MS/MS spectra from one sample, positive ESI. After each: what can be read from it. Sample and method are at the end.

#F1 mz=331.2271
75.0266 55
76.0261 21
77.0234 100 C2H5O3+
91.0547 74 C7H7+
93.0371 13
95.0339 28
95.0858 13 C7H11+
98.9844 69
109.1014 10 C8H13+
149.0233 38 C8H5O3+
149.0963 34 C10H13O+
187.1114 61 C13H15O+
188.1145 86
203.1062 25 C13H15O2+
253.1948 11 C19H25+ (loss of C2H6O3)
271.2049 65 C19H27O+ (loss of C2H4O2)
315.1932 11 C20H27O3+ (loss of CH4)
331.2260 50 precursor
Best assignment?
Ion C21H31O3+, likely [M+H]+ of C21H30O3; structure open. This scan alone may not settle the call. (p = 0.83). Retention time: 625 s.

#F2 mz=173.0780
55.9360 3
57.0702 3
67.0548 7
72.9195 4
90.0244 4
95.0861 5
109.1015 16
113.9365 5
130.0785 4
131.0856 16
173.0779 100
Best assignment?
Best ion formula, uncertain: C6H14NaO4+. This ion alone may not settle the call. Retention time: 627 s.

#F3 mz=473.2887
187.1112 100 C13H15O+
188.1150 10
269.1904 12 C19H25O+
315.1934 14 C20H27O3+
Best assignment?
Best ion formula, uncertain: C28H41O6+. This scan alone may not settle the call. (p = 0.80). Retention time: 623 s.

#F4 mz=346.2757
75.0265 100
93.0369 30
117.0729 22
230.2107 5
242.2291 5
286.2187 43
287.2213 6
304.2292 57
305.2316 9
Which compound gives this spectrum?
Neutral losses: C3H6 to 304.2292. Formula candidates: C19H40NO2S+ (82% of fragment height). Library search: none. Retention time: 624 s.

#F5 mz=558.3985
67.0550 8 C5H7+
81.0704 17 C6H9+
93.0707 6 C7H9+
95.0858 19 C7H11+
97.1015 19 C7H13+
107.0858 8 C8H11+
109.1015 18 C8H13+
125.0961 22 C8H13O+
171.1009 32 C9H15O3+
183.1380 27 C11H19O2+
189.1118 16 C9H17O4+
227.1271 100 C12H19O4+
228.1312 8
233.2267 9 C17H29+
245.1370 37 C12H21O5+
251.2368 7 C17H31O+
261.2221 8 C18H29O+
279.2321 29 C18H31O2+
What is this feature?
Ion C30H56NO8+, likely [M+NH4]+ of C30H52O8; structure open. (p = 0.74). Retention time: 626 s.

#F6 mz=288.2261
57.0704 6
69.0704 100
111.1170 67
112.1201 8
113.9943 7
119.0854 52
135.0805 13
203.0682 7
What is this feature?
By mass alone: 69.0704 C5H9+, 57.0704 C4H9+. Formula candidates: C14H30N3O3+ (86% of fragment height). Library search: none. Retention time: 619 s.

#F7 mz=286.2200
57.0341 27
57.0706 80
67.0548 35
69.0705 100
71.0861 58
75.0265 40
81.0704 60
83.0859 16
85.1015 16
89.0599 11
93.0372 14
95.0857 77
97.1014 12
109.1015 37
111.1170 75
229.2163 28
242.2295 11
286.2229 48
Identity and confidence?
Formula candidates: C16H32NOS+ (87% of fragment height). If right, neutral C16H31NOS, [M+H]+. Under C16H32NOS+: assigned ions: 111.1170 C8H15+, 109.1015 C8H13+, 97.1014 C7H13+, 95.0857 C7H11+, 93.0372 C3H9OS+, 85.1015 C6H13+, 83.0859 C6H11+, 81.0704 C6H9+, 75.0265 C3H7S+, 71.0861 C5H11+, 69.0705 C5H9+, 67.0548 C5H7+, 57.0706 C4H9+, 57.0341 C3H5O+. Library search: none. Retention time: 621 s.

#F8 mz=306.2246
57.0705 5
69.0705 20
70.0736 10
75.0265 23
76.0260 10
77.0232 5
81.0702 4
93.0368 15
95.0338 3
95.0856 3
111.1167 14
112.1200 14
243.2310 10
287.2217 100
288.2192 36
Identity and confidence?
By mass alone: 111.1167 C8H15+, 77.0232 C2H5O3+, 69.0705 C5H9+. No confident formula. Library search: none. Retention time: 620 s.

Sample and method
Organisms in the study include: Bacteria, Fungi
MS platform: Q Exactive Plus
Material: building material coupon swab
Setting: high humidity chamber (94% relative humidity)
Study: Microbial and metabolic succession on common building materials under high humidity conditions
